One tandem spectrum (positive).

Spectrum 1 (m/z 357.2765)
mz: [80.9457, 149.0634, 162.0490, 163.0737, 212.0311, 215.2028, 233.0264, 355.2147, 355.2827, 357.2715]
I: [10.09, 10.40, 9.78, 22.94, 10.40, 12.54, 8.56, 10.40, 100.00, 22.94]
Ion formula probably C24H37O2+. This scan alone may not settle the call. Much of the strong signal is not assigned to this ion. tR 509 s.

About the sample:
Organism: Homo sapiens
MS platform: impact
Sample metadata: material: feces; time: day 6; method: C18 reverse phase, ESI positive, Maxis Impact HD; extract: ethanol-water (9:1); clinical group: healthy
Title: Malawi Legume Study
MassIVE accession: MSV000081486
